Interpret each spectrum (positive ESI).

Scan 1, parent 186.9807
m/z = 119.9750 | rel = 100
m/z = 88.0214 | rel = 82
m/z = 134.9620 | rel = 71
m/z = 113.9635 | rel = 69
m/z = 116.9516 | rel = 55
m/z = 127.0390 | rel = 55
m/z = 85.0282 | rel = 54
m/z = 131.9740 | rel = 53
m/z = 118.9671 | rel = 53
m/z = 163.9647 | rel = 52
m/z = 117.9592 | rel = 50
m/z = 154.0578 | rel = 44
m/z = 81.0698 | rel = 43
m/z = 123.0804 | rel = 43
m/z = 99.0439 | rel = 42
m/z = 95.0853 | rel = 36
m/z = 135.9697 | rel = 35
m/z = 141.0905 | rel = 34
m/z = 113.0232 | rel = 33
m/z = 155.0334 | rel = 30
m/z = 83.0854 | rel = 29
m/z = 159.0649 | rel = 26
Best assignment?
Likely inorganic or metal-containing ion. A better scan would help confirm this. (p = 0.78). Elutes at 0.1 min.

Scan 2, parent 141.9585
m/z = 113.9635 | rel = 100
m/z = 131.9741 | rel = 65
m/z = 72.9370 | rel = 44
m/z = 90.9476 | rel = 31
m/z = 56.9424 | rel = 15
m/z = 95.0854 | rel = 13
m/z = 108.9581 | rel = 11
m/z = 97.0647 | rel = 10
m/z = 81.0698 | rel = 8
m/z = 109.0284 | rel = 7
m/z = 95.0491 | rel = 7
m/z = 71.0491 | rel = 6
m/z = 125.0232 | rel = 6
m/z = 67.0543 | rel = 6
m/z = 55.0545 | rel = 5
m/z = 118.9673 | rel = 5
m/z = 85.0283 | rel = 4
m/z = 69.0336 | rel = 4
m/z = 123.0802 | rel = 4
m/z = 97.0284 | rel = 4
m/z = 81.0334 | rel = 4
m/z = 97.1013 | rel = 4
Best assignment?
Likely inorganic or metal-containing ion. (p = 0.80). Elutes at 0.1 min.

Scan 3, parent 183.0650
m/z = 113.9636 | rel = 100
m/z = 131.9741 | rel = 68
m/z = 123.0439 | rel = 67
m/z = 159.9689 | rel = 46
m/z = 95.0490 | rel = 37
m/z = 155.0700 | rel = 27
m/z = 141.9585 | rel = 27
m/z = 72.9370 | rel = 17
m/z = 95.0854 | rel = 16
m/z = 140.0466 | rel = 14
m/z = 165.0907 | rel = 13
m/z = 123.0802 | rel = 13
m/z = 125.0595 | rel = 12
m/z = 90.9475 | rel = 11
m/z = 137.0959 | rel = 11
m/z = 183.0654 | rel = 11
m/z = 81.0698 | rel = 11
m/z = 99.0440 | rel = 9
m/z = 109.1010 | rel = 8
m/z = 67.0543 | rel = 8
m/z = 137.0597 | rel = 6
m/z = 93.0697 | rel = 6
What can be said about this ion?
Likely formula C9H10O4 ([M+H]+, ion C9H11O4+). Much of the strong signal is not assigned to this ion. Elutes at 0.1 min.

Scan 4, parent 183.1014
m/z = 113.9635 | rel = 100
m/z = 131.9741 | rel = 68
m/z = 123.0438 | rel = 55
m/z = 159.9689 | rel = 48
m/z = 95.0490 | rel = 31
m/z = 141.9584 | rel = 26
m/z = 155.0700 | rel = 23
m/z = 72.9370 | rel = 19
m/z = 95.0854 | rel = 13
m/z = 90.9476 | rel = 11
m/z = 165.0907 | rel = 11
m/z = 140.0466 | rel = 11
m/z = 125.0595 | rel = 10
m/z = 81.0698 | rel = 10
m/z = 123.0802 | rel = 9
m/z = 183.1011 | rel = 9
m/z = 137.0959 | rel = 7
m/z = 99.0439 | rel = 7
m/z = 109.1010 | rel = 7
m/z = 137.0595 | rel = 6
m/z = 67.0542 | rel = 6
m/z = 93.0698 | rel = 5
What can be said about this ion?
Likely formula C10H14O3 ([M+H]+, ion C10H15O3+). Much of the strong signal is not assigned to this ion. Elutes at 0.2 min.

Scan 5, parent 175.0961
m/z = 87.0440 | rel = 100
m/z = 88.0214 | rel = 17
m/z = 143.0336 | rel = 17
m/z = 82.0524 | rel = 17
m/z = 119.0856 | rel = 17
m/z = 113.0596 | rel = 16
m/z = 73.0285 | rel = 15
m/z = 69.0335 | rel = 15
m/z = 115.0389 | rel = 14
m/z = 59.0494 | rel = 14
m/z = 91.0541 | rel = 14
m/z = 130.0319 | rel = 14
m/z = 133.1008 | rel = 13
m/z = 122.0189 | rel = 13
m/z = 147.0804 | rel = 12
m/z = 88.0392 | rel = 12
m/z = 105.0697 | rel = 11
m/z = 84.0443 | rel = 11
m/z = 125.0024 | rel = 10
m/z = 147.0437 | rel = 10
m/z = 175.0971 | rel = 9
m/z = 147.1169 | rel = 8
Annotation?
Best ion formula, uncertain: C8H15O4+. (p = 0.78). Elutes at 0.2 min.
Assigned peaks: 59.0494 = C3H7O+ | 69.0335 = C4H5O+ | 73.0285 = C3H5O2+ | 87.0440 = C4H7O2+ | 91.0541 = C7H7+ | 113.0596 = C6H9O2+ | 115.0389 = C5H7O3+ | 175.0971 = C8H15O4+ (precursor)

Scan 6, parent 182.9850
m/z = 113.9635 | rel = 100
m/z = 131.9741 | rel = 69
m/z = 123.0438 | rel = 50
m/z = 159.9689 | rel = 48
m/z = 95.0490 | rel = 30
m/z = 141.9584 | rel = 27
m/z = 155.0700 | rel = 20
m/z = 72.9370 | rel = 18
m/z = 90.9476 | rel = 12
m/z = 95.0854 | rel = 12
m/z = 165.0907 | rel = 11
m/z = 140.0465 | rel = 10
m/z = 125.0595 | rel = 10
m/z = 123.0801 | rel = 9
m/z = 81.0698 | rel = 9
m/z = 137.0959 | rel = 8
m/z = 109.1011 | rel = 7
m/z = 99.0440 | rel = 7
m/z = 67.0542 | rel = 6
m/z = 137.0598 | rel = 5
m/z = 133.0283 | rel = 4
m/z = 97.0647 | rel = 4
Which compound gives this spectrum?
Probably not a sample metabolite as such: iron adduct ion, FeC5H7N2O2+. (p = 0.88). Elutes at 0.0 min.

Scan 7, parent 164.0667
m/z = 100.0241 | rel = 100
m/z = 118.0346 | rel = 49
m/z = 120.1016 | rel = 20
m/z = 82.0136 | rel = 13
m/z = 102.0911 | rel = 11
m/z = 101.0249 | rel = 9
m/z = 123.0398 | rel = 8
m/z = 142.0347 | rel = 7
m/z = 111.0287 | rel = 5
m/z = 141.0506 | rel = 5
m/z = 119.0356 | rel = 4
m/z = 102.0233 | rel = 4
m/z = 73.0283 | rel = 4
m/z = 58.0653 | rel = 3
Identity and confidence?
Not annotated. Elutes at 0.2 min.

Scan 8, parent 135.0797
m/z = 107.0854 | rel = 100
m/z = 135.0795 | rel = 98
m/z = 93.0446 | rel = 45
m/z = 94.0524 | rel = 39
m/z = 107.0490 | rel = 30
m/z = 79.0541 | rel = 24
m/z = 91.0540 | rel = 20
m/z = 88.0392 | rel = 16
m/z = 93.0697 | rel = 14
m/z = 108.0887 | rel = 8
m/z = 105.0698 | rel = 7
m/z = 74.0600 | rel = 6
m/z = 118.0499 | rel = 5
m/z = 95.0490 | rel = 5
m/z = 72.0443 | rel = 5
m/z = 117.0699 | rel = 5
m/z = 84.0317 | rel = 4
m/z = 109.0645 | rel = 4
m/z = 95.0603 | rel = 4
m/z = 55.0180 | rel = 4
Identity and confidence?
Best ion formula, uncertain: C9H11O+. A better scan would help confirm this. (p = 0.80). Elutes at 0.1 min.
Assigned peaks: 79.0541 = C6H7+ | 91.0540 = C7H7+ | 93.0697 = C7H9+ | 105.0698 = C8H9+ | 107.0490 = C7H7O+ | 107.0854 = C8H11+ | 117.0699 = C9H9+ | 135.0795 = C9H11O+ (precursor)

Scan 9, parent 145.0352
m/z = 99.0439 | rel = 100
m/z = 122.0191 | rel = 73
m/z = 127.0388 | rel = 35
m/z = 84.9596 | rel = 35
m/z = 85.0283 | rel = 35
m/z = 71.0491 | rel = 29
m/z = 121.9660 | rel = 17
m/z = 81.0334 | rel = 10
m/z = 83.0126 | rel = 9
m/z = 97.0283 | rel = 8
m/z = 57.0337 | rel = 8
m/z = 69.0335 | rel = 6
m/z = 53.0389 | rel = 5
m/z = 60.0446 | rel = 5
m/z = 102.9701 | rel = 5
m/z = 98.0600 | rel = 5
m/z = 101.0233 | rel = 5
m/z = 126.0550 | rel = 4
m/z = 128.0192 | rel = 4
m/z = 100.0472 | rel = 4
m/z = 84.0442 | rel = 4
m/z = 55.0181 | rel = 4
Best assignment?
Low-mass fragments fit 99.0439 C5H7O2+, 97.0283 C5H5O2+, 85.0283 C4H5O2+, 83.0126 C4H3O2+, 81.0334 C5H5O+, 71.0491 C4H7O+, 69.0335 C4H5O+. Elutes at 0.2 min.

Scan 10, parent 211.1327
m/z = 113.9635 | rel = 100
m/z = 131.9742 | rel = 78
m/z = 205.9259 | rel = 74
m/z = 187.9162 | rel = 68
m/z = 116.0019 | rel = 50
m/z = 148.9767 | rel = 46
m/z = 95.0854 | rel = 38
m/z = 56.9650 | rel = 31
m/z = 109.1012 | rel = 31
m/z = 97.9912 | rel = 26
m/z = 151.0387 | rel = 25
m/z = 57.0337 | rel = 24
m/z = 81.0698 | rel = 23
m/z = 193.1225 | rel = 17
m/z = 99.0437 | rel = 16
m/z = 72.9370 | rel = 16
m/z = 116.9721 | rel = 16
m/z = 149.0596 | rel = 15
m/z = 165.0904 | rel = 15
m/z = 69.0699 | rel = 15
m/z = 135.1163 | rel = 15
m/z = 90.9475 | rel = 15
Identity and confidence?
Likely formula C12H18O3 ([M+H]+, ion C12H19O3+). Much of the strong signal is not assigned to this ion. Elutes at 0.2 min.

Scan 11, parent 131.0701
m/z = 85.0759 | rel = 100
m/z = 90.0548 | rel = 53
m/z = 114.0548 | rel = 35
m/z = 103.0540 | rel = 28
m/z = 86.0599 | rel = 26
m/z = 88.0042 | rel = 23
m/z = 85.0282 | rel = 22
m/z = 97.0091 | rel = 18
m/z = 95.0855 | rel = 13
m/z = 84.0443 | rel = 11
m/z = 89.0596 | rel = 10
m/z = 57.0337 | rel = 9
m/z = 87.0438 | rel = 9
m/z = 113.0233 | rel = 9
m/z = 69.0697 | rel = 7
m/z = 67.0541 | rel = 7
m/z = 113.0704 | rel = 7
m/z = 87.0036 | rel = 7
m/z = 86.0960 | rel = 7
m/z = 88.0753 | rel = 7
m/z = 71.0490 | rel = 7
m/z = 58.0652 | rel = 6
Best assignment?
Likely formula C6H10O3 ([M+H]+, ion C6H11O3+). Much of the strong signal is not assigned to this ion. Elutes at 0.2 min.

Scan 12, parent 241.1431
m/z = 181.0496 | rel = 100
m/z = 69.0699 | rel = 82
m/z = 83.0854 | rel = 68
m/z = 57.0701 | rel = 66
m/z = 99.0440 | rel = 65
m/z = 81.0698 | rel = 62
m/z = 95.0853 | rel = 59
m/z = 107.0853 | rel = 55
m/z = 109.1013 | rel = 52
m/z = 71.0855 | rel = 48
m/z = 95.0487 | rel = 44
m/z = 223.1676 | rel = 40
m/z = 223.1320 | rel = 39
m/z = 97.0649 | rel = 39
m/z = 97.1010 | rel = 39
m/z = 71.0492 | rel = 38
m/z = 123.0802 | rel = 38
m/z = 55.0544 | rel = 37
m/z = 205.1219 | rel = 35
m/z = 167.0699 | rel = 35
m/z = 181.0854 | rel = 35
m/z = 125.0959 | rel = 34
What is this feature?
The ion is C13H21O4+. (p = 0.93). Elutes at 0.1 min.
Assigned peaks: 55.0544 = C4H7+ | 57.0701 = C4H9+ | 69.0699 = C5H9+ | 71.0492 = C4H7O+ | 71.0855 = C5H11+ | 81.0698 = C6H9+ | 83.0854 = C6H11+ | 95.0487 = C6H7O+ | 95.0853 = C7H11+ | 97.0649 = C6H9O+ | 97.1010 = C7H13+ | 99.0440 = C5H7O2+ | 107.0853 = C8H11+ | 109.1013 = C8H13+ | 123.0802 = C8H11O+ | 125.0959 = C8H13O+ | 167.0699 = C9H11O3+ | 181.0854 = C10H13O3+ | 205.1219 = C13H17O2+ | 223.1320 = C13H19O3+

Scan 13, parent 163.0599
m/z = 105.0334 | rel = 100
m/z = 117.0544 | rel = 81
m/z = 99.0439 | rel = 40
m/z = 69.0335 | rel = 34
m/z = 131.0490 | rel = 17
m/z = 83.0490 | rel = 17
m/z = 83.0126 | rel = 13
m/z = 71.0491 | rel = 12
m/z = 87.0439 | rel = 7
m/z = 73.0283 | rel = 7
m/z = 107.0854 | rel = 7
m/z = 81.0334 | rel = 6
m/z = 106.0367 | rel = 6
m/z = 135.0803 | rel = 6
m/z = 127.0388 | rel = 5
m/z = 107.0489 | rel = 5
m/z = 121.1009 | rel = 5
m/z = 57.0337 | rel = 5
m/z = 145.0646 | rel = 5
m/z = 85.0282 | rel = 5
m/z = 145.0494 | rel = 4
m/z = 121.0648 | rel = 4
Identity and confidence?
The ion is C6H11O5+. (p = 0.99). Elutes at 0.1 min.
Assigned peaks: 57.0337 = C3H5O+ | 69.0335 = C4H5O+ | 71.0491 = C4H7O+ | 73.0283 = C3H5O2+ | 81.0334 = C5H5O+ | 83.0126 = C4H3O2+ | 83.0490 = C5H7O+ | 85.0282 = C4H5O2+ | 87.0439 = C4H7O2+ | 99.0439 = C5H7O2+ | 117.0544 = C5H9O3+ | 127.0388 = C6H7O3+ | 145.0494 = C6H9O4+

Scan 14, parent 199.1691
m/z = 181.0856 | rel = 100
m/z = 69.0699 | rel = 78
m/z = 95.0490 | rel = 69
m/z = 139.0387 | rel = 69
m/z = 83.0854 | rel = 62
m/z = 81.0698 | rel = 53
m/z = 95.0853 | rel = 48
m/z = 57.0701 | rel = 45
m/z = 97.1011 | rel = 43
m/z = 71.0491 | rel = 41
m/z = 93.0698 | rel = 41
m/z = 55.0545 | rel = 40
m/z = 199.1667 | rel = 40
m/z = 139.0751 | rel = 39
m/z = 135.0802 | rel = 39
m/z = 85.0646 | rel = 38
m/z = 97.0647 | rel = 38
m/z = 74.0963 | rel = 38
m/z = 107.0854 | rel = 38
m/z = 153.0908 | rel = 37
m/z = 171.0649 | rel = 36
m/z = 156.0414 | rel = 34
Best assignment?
Likely formula C12H22O2 ([M+H]+, ion C12H23O2+). (p = 0.85). Elutes at 0.1 min.
Structure candidates for C12H22O2 [M+H]+, most likely first: 5-Dodecanolide, CCCCCCCC1CCCC(=O)O1: 14% | 3Z-Decenyl acetate, CCCCCCC=CCCOC(C)=O: 4% | other: 82%
Assigned peaks: 55.0545 = C4H7+ | 57.0701 = C4H9+ | 69.0699 = C5H9+ | 71.0491 = C4H7O+ | 81.0698 = C6H9+ | 83.0854 = C6H11+ | 85.0646 = C5H9O+ | 93.0698 = C7H9+ | 95.0490 = C6H7O+ | 95.0853 = C7H11+ | 97.0647 = C6H9O+ | 97.1011 = C7H13+ | 107.0854 = C8H11+ | 199.1667 = C12H23O2+ (precursor)

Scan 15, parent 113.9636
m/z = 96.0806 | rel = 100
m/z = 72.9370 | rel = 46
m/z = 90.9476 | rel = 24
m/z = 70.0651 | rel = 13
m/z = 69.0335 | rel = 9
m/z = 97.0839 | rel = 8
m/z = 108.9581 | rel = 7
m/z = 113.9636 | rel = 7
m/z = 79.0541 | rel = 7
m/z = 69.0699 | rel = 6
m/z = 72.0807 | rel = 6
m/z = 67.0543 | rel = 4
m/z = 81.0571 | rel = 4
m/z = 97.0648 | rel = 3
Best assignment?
Probably not a sample metabolite as such: iron adduct ion, FeC2H4NO+. A better scan would help confirm this. (p = 0.95). Elutes at 0.2 min.

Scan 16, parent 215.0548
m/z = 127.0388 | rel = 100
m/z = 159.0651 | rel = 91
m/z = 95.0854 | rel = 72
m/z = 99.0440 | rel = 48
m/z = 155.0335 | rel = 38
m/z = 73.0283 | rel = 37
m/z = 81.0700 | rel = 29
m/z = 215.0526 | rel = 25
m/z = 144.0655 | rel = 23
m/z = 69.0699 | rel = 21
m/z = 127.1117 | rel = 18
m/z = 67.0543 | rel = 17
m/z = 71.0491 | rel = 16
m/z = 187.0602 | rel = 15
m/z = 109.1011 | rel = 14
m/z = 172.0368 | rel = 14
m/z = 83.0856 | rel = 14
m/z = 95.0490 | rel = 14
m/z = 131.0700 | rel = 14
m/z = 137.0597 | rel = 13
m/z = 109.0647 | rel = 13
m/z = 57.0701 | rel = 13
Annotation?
Likely formula C9H10O6 ([M+H]+, ion C9H11O6+). (p = 0.75). Elutes at 0.1 min.
Assigned peaks: 67.0543 = C5H7+ | 69.0699 = C5H9+ | 71.0491 = C4H7O+ | 73.0283 = C3H5O2+ | 81.0700 = C6H9+ | 83.0856 = C6H11+ | 95.0490 = C6H7O+ | 99.0440 = C5H7O2+ | 109.0647 = C7H9O+ | 127.0388 = C6H7O3+ | 131.0700 = C6H11O3+ | 137.0597 = C8H9O2+ | 155.0335 = C7H7O4+ | 159.0651 = C7H11O4+ | 172.0368 = C7H8O5+• | 187.0602 = C8H11O5+ | 215.0526 = C9H11O6+ (precursor)

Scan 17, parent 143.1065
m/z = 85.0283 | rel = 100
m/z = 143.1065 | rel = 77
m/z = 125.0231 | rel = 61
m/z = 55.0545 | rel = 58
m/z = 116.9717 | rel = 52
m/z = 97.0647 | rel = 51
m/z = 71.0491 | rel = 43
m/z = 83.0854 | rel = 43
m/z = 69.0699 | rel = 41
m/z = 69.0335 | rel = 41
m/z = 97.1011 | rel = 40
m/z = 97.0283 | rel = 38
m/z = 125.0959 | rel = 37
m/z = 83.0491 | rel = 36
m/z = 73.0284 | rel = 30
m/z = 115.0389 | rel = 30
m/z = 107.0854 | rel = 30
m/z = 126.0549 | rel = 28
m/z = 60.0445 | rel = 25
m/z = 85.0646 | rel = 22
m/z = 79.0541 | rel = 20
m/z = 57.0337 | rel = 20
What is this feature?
Likely formula C8H14O2 ([M+H]+, ion C8H15O2+). (p = 0.76). Elutes at 0.2 min.
Assigned peaks: 55.0545 = C4H7+ | 57.0337 = C3H5O+ | 69.0335 = C4H5O+ | 69.0699 = C5H9+ | 71.0491 = C4H7O+ | 73.0284 = C3H5O2+ | 79.0541 = C6H7+ | 83.0491 = C5H7O+ | 83.0854 = C6H11+ | 85.0283 = C4H5O2+ | 85.0646 = C5H9O+ | 97.0647 = C6H9O+ | 97.1011 = C7H13+ | 107.0854 = C8H11+ | 125.0959 = C8H13O+ | 143.1065 = C8H15O2+ (precursor)

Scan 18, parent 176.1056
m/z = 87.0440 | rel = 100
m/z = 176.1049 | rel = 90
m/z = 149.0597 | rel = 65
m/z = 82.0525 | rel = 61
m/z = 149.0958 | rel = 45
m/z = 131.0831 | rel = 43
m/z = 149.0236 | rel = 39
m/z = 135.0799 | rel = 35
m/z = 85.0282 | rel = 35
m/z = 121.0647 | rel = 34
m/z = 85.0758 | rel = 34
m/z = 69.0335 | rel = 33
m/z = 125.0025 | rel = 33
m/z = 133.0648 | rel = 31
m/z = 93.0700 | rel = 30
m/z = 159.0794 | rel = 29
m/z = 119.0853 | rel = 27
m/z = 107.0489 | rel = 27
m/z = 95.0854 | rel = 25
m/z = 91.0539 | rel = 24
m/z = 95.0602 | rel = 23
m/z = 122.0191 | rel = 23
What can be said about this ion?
Precursor loses NH3 to 159.0794, HCN to 149.0958, CH3NO to 131.0831. Low-mass fragments fit 149.0958 C10H13O+, 135.0799 C9H11O+, 121.0647 C8H9O+, 119.0853 C9H11+, 107.0489 C7H7O+, 95.0854 C7H11+, 93.0700 C7H9+, 91.0539 C7H7+, 69.0335 C4H5O+. Possible markers: 91.0539 (benzyl or tropylium). Elutes at 0.1 min.

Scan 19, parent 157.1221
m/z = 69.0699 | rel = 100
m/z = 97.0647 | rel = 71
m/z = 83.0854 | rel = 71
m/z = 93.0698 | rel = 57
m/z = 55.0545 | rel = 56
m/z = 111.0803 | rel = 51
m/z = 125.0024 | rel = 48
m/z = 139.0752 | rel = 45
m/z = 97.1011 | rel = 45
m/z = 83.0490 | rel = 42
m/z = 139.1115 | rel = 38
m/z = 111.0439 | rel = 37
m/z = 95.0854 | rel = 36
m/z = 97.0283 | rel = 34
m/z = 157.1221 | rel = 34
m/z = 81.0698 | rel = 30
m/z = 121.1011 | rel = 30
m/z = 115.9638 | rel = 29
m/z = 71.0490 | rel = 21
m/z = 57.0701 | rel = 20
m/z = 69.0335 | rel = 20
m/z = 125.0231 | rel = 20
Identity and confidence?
Precursor loses H2O to 139.1115, 2 H2O to 121.1011, C2H6O to 111.0803, C2H4O2 to 97.1011. Low-mass fragments fit 139.1115 C9H15O+, 111.0803 C7H11O+, 97.1011 C7H13+, 97.0647 C6H9O+, 95.0854 C7H11+, 83.0854 C6H11+, 83.0490 C5H7O+, 81.0698 C6H9+, 71.0490 C4H7O+, 69.0699 C5H9+, 69.0335 C4H5O+, 57.0701 C4H9+, 55.0545 C4H7+. Elutes at 0.1 min.

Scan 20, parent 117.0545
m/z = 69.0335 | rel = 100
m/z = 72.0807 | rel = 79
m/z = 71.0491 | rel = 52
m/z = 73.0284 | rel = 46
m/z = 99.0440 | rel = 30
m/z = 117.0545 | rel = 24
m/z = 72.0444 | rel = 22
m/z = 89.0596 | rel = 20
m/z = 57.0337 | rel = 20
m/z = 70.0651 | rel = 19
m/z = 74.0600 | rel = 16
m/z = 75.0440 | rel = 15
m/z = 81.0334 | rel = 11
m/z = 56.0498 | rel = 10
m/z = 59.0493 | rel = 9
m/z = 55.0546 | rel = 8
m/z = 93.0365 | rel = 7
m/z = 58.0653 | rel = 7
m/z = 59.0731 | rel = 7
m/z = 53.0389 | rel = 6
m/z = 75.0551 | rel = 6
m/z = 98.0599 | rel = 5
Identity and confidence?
Precursor loses H2O to 99.0440, CO to 89.0596, CH2O2 to 71.0491, C2H4O2 to 57.0337. Low-mass fragments fit 99.0440 C5H7O2+, 89.0596 C4H9O2+, 75.0551 C2H7N2O+, 75.0440 C3H7O2+, 73.0284 C3H5O2+, 72.0444 C3H6NO+, 71.0491 C4H7O+, 69.0335 C4H5O+, 59.0493 C3H7O+, 57.0337 C3H5O+, 56.0498 C3H6N+, 55.0546 C4H7+, 53.0389 C4H5+. Possible markers: 89.0596 (polyethylene glycol unit). Elutes at 0.1 min.

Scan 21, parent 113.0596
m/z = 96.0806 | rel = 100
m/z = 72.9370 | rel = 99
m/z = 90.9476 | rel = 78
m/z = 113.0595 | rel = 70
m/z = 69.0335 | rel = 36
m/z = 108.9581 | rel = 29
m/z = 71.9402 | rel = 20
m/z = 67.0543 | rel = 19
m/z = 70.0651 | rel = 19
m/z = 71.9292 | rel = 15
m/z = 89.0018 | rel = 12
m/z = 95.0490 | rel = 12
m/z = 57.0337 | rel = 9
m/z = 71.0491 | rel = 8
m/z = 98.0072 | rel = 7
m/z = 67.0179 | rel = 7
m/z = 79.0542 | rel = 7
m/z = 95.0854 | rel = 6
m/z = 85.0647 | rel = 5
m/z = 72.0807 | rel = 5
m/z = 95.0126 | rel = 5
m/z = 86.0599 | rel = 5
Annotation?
Precursor loses H2O to 95.0490, CH2O2 to 67.0543. Low-mass fragments fit 95.0490 C6H7O+, 85.0647 C5H9O+, 79.0542 C6H7+, 71.0491 C4H7O+, 69.0335 C4H5O+, 67.0543 C5H7+, 67.0179 C4H3O+, 57.0337 C3H5O+. Elutes at 0.2 min.

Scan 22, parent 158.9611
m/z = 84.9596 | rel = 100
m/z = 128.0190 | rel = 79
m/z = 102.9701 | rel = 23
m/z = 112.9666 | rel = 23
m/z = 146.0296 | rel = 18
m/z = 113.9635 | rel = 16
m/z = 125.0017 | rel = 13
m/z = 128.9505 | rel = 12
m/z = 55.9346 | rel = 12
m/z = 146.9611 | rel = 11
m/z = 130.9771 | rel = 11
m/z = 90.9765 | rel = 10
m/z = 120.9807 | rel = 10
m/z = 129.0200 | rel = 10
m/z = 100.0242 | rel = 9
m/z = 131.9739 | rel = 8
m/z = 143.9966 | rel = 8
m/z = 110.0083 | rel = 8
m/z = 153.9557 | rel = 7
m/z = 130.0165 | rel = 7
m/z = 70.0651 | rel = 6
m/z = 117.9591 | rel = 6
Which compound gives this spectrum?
Likely inorganic or metal-containing ion. (p = 0.80). Elutes at 0.2 min.

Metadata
Source given for the study: built environment
Instrument: Q Exactive
Surface location: floor_Lab
Material: linoleum surface swab
Setting: research building
Extract: 50% ethanol
Method: C18 positive ESI Q Exactive Plus
Project: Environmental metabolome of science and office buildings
